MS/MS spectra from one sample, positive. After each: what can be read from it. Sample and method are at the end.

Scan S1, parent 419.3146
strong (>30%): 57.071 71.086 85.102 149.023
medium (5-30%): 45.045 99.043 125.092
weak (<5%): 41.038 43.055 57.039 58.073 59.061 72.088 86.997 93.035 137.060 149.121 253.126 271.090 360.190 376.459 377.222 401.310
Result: Tentative formulas, best first: C26H43O4+ (57% of fragment height). Under C26H43O4+: fragments: 149.023 C8H5O3+, 99.043 C5H7O2+, 85.102 C6H13+, 71.086 C5H11+, 57.071 C4H9+. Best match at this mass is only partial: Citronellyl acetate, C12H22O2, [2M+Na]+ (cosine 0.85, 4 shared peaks).

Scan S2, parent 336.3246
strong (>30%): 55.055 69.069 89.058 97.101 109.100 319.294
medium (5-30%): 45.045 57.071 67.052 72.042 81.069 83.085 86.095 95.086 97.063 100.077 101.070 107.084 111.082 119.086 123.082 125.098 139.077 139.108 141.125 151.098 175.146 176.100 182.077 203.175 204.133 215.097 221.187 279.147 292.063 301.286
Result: Ion formula probably C22H42NO+. This spectrum alone may not be enough to confirm it.

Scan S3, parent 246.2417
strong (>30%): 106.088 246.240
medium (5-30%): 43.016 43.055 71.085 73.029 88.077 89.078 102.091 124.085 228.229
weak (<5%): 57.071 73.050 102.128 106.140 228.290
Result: By mass alone: 71.085 C5H11+, 43.055 C3H7+. Formula: undetermined. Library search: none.

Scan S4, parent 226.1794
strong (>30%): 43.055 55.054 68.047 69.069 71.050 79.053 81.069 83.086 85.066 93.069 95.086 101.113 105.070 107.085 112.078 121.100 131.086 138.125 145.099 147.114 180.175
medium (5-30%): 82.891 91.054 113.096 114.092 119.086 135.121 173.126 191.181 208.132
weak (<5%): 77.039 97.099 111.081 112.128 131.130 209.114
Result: C13H24NO2+; most likely C13H23NO2 as [M+H]+. No structure assigned. Estimated probability 0.84.
Annotated peaks: 55.054 = C4H7+; 69.069 = C5H9+; 71.050 = C4H7O+; 79.053 = C6H7+; 83.086 = C6H11+; 85.066 = C5H9O+; 91.054 = C7H7+; 93.069 = C7H9+; 95.086 = C7H11+; 105.070 = C8H9+; 107.085 = C8H11+; 113.096 = C7H13O+; 114.092 = C6H12NO+; 119.086 = C9H11+; 121.100 = C9H13+; 131.086 = C10H11+ (loss of C3H13NO2); 180.175 = C12H22N+ (loss of CH2O2)

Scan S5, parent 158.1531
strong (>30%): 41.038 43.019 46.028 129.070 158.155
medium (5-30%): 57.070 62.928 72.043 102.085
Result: C9H20NO+; most likely C9H19NO as [M+H]+. No structure assigned. Estimated probability 0.85.
Candidates for C9H19NO [M+H]+, with the chance of each: isovaleryl diethylamide, CCN(CC)C(=O)CC(C)C (0.35); something else (0.65)
Annotated peaks: 41.038 = C3H5+; 43.019 = C2H3O+; 46.028 = CH4NO+; 57.070 = C4H9+; 72.043 = C3H6NO+ (loss of C6H14); 158.155 = precursor

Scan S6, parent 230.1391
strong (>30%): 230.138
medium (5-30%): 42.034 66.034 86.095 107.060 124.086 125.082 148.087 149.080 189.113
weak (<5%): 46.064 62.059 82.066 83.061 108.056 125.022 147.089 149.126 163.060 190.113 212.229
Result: Ion formula probably C12H16N5+. Estimated probability 0.67.
Annotated peaks: 42.034 = C2H4N+; 46.064 = C2H8N+; 66.034 = C4H4N+; 82.066 = C5H8N+; 83.061 = C4H7N2+; 86.095 = C5H12N+; 107.060 = C6H7N2+; 108.056 = C5H6N3+; 124.086 = C6H10N3+; 125.082 = C5H9N4+; 148.087 = C8H10N3+ (loss of C4H6N2); 189.113 = C10H13N4+ (loss of C2H3N); 230.138 = precursor

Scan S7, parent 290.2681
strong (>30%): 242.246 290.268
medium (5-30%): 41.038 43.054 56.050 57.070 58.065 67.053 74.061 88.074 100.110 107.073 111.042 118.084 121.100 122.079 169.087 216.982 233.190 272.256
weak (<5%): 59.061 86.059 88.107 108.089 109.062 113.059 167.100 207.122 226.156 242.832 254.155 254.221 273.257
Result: Ion formula probably C16H36NO3+. Estimated probability 0.86.
Candidates for C16H32O3 [M+NH4]+, with the chance of each: 16-hydroxypalmitic acid, O=C(O)CCCCCCCCCCCCCCCO (0.23); hydroxyhexadecanoate, CCCCCCCCCCCCCCC(O)C(=O)O (0.07); something else (0.70)
Annotated peaks: 41.038 = C3H5+; 43.054 = C3H7+; 56.050 = C3H6N+; 57.070 = C4H9+; 58.065 = C3H8N+; 74.061 = C3H8NO+; 113.059 = C6H9O2+; 121.100 = C9H13+; 242.246 = C15H32NO+ (loss of CH4O2); 272.256 = C16H34NO2+ (loss of H2O); 290.268 = precursor

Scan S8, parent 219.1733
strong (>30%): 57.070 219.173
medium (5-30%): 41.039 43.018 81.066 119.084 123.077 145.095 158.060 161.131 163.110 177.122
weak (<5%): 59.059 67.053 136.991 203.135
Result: The ion is C15H23O+. This scan alone may not settle the call. Estimated probability 0.91.
Annotated peaks: 41.039 = C3H5+; 43.018 = C2H3O+; 57.070 = C4H9+; 163.110 = C11H15O+ (loss of C4H8); 219.173 = precursor

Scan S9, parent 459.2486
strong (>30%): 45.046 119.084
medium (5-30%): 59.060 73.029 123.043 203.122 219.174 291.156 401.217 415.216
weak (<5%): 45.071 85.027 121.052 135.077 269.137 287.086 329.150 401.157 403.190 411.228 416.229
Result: By mass alone: 73.029 C3H5O2+, 59.060 C2H7N2+. Formula: undetermined. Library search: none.

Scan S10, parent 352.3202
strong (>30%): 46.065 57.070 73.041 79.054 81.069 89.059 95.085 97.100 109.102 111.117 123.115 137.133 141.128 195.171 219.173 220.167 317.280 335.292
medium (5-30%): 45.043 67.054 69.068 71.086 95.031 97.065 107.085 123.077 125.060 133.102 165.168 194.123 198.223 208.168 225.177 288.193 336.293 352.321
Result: Ion formula probably C22H42NO2+. Estimated probability 0.80.
Annotated peaks: 57.070 = C4H9+; 67.054 = C5H7+; 71.086 = C5H11+; 79.054 = C6H7+; 81.069 = C6H9+; 95.085 = C7H11+; 97.065 = C6H9O+; 97.100 = C7H13+; 107.085 = C8H11+; 111.117 = C8H15+; 125.060 = C7H9O2+; 133.102 = C10H13+; 137.133 = C10H17+; 198.223 = C13H28N+; 208.168 = C13H22NO+; 335.292 = C22H39O2+ (loss of NH3); 352.321 = precursor

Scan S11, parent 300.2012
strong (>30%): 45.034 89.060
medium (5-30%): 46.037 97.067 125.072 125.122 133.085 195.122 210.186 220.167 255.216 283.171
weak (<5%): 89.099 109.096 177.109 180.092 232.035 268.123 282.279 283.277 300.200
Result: [M+NH4]+ of C12H26O7, probably Hexaethylene glycol, OCCOCCOCCOCCOCCOCCO. Estimated probability 0.88.
Candidates for C12H26O7 [M+NH4]+, with the chance of each: Hexaethylene glycol, OCCOCCOCCOCCOCCOCCO (0.88); something else (0.12)
Annotated peaks: 45.034 = C2H5O+; 89.060 = C4H9O2+; 133.085 = C6H13O3+; 195.122 = C8H19O5+; 300.200 = precursor

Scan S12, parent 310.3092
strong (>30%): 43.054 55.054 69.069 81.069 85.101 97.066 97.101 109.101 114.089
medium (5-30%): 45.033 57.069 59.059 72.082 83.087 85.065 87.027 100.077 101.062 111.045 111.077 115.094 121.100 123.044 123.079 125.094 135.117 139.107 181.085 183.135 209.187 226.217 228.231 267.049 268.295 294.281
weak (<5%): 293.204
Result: Ion formula probably C20H40NO+. Estimated probability 0.59.
Annotated peaks: 43.054 = C3H7+; 45.033 = C2H5O+; 55.054 = C4H7+; 57.069 = C4H9+; 69.069 = C5H9+; 72.082 = C4H10N+; 81.069 = C6H9+; 85.065 = C5H9O+; 85.101 = C6H13+; 97.101 = C7H13+; 100.077 = C5H10NO+; 109.101 = C8H13+; 135.117 = C10H15+; 226.217 = C14H28NO+ (loss of C6H12); 228.231 = C14H30NO+ (loss of C6H10)

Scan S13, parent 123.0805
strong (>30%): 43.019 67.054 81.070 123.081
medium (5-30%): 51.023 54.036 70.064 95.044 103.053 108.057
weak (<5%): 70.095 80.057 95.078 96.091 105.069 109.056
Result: Neutral losses: C2H2O to 81.070. By mass alone: 81.070 C6H9+, 67.054 C5H7+, 51.023 C4H3+. Formula: undetermined. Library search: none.

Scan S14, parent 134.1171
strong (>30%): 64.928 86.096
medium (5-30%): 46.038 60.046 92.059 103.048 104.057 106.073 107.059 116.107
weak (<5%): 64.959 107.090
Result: Ion formula probably C6H16NO2+. This spectrum alone may not be enough to confirm it. Much of the strong signal is not assigned to this ion.

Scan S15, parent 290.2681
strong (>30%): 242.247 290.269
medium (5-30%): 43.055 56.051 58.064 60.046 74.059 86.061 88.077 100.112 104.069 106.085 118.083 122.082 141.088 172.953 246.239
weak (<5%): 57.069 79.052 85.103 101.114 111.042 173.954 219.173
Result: Ion formula probably C16H36NO3+. This spectrum alone may not be enough to confirm it. Estimated probability 0.64.
Candidates for C16H35NO3 [M+H]+, with the chance of each: N,N-bis(2-hydroxyethyl)dodecan-1-amine oxide, CCCCCCCCCCCC[N+]([O-])(CCO)CCO (0.29); something else (0.71)
Annotated peaks: 58.064 = C3H8N+; 74.059 = C3H8NO+; 86.061 = C4H8NO+; 100.112 = C6H14N+; 106.085 = C4H12NO2+; 242.247 = C15H32NO+ (loss of CH4O2); 290.269 = precursor

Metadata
Sample origin: Homo sapiens
MS platform: 6545 Q-TOF LC/MS
Study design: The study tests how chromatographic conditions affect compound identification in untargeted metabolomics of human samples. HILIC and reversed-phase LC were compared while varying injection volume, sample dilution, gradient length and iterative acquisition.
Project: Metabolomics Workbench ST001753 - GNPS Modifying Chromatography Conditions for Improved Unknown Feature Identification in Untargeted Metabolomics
